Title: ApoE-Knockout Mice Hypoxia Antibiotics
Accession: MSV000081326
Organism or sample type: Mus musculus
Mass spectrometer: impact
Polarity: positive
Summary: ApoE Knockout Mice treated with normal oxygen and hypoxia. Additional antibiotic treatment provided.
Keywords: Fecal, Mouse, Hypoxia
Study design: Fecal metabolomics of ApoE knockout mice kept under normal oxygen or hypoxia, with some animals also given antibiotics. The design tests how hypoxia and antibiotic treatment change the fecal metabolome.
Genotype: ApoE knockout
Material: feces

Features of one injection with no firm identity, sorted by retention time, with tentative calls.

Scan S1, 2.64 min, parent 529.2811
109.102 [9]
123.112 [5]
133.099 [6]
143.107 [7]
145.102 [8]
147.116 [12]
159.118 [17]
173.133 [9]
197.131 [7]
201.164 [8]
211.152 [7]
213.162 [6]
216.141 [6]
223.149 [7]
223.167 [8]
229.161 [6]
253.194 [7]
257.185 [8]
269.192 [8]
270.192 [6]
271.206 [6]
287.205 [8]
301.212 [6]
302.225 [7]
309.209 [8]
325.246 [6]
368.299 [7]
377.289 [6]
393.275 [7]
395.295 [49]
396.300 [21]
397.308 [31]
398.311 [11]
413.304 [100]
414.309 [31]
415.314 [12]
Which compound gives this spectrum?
Composition C27H45O8S+; not identified further. This scan alone may not settle the call. Some main peaks are unassigned, so the spectrum may be mixed.

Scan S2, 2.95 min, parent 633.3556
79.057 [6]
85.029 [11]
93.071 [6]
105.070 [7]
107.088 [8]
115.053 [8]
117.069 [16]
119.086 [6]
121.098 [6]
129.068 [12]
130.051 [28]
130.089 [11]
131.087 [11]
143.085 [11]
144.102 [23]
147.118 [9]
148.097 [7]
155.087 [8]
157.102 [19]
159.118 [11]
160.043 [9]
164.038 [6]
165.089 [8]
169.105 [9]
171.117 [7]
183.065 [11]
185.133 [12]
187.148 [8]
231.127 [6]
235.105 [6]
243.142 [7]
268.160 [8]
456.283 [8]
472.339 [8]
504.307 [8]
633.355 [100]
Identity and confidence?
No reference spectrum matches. No confident formula. Low-mass fragments fit 171.117 C13H15+, 159.118 C12H15+, 157.102 C12H13+, 148.097 C6H14NO3+, 144.102 C7H14NO2+, 143.085 C11H11+, 119.086 C9H11+, 105.070 C8H9+, 93.071 C7H9+, 85.029 C4H5O2+.

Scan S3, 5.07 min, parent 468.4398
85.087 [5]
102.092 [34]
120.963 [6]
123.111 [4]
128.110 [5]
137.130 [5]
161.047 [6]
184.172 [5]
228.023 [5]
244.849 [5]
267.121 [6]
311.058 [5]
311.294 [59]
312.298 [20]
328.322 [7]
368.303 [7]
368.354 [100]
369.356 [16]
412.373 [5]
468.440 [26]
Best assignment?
Tentatively CCCCCCCCCCCCCCCCCC(=O)OCCN1C(C)(C)CC(O)CC1(C)C or a related isomer (C29H57NO3, [M+H]+). Likely class: Fatty Acyls. This scan alone may not settle the call.
Possible structures for C29H57NO3 [M+H]+ (probability): CCCCCCCCCCCCCCCCCC(=O)OCCN1C(C)(C)CC(O)CC1(C)C: 70% | none of these: 30%
Peak formulas, by exact mass: 102.092 C5H12NO+ | 311.294 C20H39O2+ | 328.322 C20H42NO2+ | 368.354 C23H46NO2+ | 468.440 C29H58NO3+ precursor

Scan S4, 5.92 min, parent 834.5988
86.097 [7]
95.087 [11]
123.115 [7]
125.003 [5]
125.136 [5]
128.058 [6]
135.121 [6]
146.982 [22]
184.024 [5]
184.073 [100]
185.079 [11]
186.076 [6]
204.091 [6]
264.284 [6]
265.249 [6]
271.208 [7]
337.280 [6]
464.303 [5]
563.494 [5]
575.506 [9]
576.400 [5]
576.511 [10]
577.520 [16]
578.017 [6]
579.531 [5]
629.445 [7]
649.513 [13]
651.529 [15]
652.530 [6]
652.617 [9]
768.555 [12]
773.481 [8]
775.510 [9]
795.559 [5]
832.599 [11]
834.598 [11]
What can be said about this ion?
Likely formula C48H84NO8P ([M+H]+, ion C48H85NO8P+).
Peak formulas, by exact mass: 86.097 C5H12N+ | 184.024 C7H6NO5+ | 184.073 C5H15NO4P+ | 576.400 C30H59NO7P+ | 577.520 C37H69O4+ | 579.531 C37H71O4+ | 649.513 C36H74O7P+ | 768.555 C43H79NO8P+ (C5H6 lost) | 834.598 C48H85NO8P+ precursor

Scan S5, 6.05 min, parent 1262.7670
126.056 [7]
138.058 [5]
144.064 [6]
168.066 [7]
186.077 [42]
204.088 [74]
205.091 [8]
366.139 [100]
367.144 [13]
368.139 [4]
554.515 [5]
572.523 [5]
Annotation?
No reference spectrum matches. No confident formula. Low-mass fragments fit 168.066 C8H10NO3+, 126.056 C6H8NO2+.

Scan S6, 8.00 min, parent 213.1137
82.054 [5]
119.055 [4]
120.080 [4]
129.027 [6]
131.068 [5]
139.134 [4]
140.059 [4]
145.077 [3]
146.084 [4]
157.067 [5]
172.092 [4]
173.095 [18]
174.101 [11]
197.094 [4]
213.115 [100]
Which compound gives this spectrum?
Tentative composition C12H13N4+. This scan alone may not settle the call.
